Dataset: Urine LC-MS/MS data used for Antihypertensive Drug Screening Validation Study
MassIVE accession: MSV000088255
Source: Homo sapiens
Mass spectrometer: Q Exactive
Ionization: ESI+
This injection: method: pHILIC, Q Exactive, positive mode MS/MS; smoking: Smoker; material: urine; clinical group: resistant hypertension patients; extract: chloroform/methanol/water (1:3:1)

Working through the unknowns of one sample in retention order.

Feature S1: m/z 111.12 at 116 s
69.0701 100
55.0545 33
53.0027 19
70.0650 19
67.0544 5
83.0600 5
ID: No formula scored well. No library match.

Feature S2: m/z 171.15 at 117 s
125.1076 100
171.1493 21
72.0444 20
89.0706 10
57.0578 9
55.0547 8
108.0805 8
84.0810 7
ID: By mass alone: 125.1076 C7H13N2+, 89.0706 C3H9N2O+, 84.0810 C5H10N+, 72.0444 C3H6NO+, 55.0547 C4H7+. No formula scored well. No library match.

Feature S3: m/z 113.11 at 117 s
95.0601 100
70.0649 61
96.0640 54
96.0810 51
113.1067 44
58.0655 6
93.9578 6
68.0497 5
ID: No formula scored well. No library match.

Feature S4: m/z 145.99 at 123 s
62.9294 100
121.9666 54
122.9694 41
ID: Likely inorganic or metal-containing ion.

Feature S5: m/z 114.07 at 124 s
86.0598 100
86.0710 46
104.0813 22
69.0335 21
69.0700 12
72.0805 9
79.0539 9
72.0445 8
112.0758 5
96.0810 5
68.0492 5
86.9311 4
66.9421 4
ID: No formula scored well. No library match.

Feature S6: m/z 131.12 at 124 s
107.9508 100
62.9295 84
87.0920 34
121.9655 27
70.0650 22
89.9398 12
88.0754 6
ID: By mass alone: 87.0920 C4H11N2+. No formula scored well. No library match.

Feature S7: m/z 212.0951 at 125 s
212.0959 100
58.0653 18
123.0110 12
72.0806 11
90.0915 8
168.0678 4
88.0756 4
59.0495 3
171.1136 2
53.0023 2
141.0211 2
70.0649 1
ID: By mass alone: 90.0915 C4H12NO+, 88.0756 C4H10NO+, 72.0806 C4H10N+, 59.0495 C3H7O+, 58.0653 C3H8N+. No formula scored well. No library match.

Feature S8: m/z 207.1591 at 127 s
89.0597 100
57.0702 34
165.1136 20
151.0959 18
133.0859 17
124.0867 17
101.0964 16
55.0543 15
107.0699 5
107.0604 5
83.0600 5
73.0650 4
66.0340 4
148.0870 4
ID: By mass alone: 165.1136 C8H13N4+, 133.0859 C6H13O3+, 124.0867 C6H10N3+, 107.0699 C4H11O3+, 107.0604 C6H7N2+, 101.0964 C6H13O+, 89.0597 C4H9O2+, 57.0702 C4H9+. No formula scored well. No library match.

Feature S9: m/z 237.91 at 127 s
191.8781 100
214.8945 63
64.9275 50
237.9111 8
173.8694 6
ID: Likely inorganic or metal-containing ion.

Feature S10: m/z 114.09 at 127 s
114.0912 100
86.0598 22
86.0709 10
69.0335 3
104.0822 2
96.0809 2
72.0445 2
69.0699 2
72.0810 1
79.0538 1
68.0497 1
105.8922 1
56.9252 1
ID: By mass alone: 96.0809 C6H10N+, 86.0709 C3H8N3+, 86.0598 C4H8NO+, 72.0810 C4H10N+, 72.0445 C3H6NO+, 69.0699 C5H9+, 69.0335 C4H5O+. No formula scored well. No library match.

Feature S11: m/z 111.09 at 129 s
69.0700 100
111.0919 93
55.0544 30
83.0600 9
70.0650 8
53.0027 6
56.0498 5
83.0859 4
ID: By mass alone: 83.0600 C4H7N2+, 70.0650 C4H8N+, 69.0700 C5H9+, 56.0498 C3H6N+, 55.0544 C4H7+. No formula scored well. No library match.

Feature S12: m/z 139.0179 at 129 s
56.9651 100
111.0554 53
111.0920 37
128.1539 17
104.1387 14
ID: Likely inorganic or metal-containing ion. A better scan would help confirm this.

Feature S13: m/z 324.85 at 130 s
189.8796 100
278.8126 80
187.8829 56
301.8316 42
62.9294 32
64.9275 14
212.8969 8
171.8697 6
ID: Likely inorganic or metal-containing ion.

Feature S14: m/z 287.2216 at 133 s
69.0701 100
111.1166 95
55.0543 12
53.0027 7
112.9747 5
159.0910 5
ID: By mass alone: 111.1166 C8H15+, 69.0701 C5H9+, 55.0543 C4H7+. No formula scored well. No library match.

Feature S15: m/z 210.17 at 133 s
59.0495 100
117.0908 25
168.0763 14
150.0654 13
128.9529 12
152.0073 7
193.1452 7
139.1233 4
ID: No formula scored well. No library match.
